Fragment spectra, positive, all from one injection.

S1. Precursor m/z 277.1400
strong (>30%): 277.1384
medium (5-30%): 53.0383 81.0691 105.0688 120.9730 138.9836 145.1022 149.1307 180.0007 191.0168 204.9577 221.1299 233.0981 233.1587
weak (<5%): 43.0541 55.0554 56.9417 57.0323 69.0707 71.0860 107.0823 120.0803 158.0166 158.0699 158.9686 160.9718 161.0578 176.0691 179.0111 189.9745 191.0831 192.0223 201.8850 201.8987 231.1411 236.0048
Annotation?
Low-mass fragments fit 120.0803 C8H10N+, 81.0691 C6H9+, 71.0860 C5H11+, 53.0383 C4H5+, 43.0541 C3H7+.

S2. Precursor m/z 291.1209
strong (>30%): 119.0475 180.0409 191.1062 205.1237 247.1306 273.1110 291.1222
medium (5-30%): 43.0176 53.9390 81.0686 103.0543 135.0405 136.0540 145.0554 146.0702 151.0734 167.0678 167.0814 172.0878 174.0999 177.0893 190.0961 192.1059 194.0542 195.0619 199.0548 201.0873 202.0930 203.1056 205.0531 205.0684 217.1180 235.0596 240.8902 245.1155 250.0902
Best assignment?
Mass differences fit H2O to 273.1110, CO2 to 247.1306, CH2O2 to 245.1155. Low-mass fragments fit 167.0814 C8H11N2O2+, 103.0543 C8H7+, 43.0176 C2H3O+.

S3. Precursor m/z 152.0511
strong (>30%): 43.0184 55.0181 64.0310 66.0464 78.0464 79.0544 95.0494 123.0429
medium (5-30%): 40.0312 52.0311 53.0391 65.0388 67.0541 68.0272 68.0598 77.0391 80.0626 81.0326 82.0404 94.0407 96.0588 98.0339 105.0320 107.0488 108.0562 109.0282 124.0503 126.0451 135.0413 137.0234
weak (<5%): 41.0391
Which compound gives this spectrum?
Low-mass fragments fit 79.0544 C6H7+, 67.0541 C5H7+, 65.0388 C5H5+, 43.0184 C2H3O+.

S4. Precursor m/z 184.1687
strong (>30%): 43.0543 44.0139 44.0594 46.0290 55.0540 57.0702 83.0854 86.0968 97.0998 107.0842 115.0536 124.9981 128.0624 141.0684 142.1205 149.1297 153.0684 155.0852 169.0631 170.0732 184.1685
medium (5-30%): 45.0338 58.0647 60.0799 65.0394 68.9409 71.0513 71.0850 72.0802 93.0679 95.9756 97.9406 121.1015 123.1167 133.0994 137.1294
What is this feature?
Low-mass fragments fit 123.1167 C9H15+, 86.0968 C5H12N+, 83.0854 C6H11+, 72.0802 C4H10N+, 71.0850 C5H11+, 58.0647 C3H8N+, 57.0702 C4H9+, 55.0540 C4H7+, 45.0338 C2H5O+, 43.0543 C3H7+.

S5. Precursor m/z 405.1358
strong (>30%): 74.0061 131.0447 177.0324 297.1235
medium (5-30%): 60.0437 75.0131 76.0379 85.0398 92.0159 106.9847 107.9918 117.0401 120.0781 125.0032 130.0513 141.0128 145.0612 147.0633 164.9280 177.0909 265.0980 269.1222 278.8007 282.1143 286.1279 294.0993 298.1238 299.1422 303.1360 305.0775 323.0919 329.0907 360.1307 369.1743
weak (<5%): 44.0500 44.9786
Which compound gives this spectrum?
Low-mass fragments fit 85.0398 C3H5N2O+, 60.0437 C2H6NO+.

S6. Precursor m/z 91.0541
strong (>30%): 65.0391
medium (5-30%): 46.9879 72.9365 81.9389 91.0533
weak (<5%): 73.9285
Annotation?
Low-mass fragments fit 65.0391 C5H5+. Ranked ion formulas (unconfirmed): C7H7+ 0.80.

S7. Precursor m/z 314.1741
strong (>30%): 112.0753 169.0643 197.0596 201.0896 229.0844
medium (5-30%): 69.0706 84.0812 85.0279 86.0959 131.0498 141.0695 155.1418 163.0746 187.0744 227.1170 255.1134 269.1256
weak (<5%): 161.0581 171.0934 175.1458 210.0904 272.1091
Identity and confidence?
Ion formula C19H24NO3+; adduct and structure open.
Peak formulas, by exact mass: m/z 69.0706 C5H9+ | m/z 84.0812 C5H10N+ | m/z 85.0279 C4H5O2+ | m/z 86.0959 C5H12N+ | m/z 112.0753 C6H10NO+ | m/z 131.0498 C9H7O+ | m/z 141.0695 C11H9+ | m/z 155.1418 C10H19O+ | m/z 163.0746 C10H11O2+ | m/z 169.0643 C12H9O+ | m/z 187.0744 C12H11O2+ | m/z 197.0596 C13H9O2+ | m/z 201.0896 C13H13O2+ | m/z 210.0904 C14H12NO+

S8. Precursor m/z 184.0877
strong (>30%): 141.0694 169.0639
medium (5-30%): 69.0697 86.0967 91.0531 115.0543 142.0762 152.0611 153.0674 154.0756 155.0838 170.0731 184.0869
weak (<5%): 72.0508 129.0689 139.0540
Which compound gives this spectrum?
Low-mass fragments fit 141.0694 C11H9+, 115.0543 C9H7+, 69.0697 C5H9+.

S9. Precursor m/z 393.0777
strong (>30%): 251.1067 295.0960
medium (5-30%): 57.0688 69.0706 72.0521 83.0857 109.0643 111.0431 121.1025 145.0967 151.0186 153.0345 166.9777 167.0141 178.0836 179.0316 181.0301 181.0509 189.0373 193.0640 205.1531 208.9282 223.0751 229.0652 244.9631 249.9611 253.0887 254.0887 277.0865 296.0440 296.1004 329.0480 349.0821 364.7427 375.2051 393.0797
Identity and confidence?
Low-mass fragments fit 145.0967 C6H13N2O2+, 109.0643 C7H9O+, 83.0857 C6H11+.

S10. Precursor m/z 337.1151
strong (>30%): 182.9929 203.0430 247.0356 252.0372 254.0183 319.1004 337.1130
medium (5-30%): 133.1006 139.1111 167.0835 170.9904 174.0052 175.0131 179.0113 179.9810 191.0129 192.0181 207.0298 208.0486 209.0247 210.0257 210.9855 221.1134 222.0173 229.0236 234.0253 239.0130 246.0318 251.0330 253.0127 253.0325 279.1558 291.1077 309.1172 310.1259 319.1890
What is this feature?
Low-mass fragments fit 139.1111 C9H15O+, 133.1006 C10H13+.

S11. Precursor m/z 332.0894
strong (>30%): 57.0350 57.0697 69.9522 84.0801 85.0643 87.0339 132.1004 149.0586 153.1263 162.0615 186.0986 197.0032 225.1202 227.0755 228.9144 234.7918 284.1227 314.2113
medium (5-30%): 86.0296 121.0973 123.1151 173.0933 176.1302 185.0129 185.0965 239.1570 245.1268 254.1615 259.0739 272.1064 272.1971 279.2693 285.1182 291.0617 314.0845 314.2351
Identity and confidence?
Low-mass fragments fit 121.0973 C4H13N2O2+, 85.0643 C5H9O+, 84.0801 C5H10N+, 57.0697 C4H9+.

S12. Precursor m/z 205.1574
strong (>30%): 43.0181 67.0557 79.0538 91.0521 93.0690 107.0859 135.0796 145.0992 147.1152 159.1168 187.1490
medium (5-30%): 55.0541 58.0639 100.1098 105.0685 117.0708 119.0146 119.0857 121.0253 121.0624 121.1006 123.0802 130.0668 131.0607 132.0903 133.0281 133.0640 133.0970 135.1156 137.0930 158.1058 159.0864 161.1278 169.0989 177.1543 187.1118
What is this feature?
Tentative composition C14H21O+. This spectrum alone may not be enough to confirm it.

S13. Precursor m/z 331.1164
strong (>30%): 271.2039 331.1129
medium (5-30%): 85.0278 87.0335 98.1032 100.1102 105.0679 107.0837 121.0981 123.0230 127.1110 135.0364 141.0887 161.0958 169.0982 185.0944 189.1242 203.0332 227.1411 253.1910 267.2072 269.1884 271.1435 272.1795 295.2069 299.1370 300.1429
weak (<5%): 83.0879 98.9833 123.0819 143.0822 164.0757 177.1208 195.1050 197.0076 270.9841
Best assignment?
Low-mass fragments fit 85.0278 C4H5O2+.

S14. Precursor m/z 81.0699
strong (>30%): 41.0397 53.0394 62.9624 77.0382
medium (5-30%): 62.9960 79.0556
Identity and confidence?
Possibly a dimer of the ion at 41.0397. Mass differences fit C2H4 to 53.0394.

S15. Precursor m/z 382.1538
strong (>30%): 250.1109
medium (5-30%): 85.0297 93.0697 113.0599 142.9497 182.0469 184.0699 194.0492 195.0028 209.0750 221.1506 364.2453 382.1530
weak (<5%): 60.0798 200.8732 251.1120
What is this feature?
Ion C16H24N5O4S+, likely [M+H]+ of C16H23N5O4S; structure open. Likely class: Purine nucleosides.
Peak formulas, by exact mass: m/z 60.0798 C3H10N+ | m/z 93.0697 C7H9+ | m/z 113.0599 C6H9O2+ | m/z 194.0492 C7H8N5S+ | m/z 250.1109 C11H16N5S+ | m/z 382.1530 precursor
Ranked candidates for C16H23N5O4S [M+H]+: CSc1nc(NCC=C(C)C)c2ncn(C3OC(CO)C(O)C3O)c2n1: 38% | C=C(C)CCNc1nc(SC)nc2c1ncn2C1OC(CO)C(O)C1O: 6% | CSc1nc2c(NCC=C(C)C)ncnc2n1C1OC(CO)C(O)C1O: 5% | something else: 51%

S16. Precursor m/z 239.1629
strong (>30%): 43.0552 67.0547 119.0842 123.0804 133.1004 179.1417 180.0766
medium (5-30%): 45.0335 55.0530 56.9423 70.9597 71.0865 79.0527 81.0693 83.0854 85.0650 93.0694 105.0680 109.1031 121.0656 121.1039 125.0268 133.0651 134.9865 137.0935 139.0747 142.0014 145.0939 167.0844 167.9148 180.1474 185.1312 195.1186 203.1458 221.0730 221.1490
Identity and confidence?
Mass differences fit 3 H2O to 185.1312, C2H4O2 to 179.1417. Low-mass fragments fit 133.1004 C10H13+, 123.0804 C8H11O+, 93.0694 C7H9+, 85.0650 C5H9O+, 83.0854 C6H11+, 81.0693 C6H9+, 67.0547 C5H7+, 45.0335 C2H5O+.

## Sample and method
Organism: Homo sapiens
Acquired on: 6545 Q-TOF LC/MS
Title: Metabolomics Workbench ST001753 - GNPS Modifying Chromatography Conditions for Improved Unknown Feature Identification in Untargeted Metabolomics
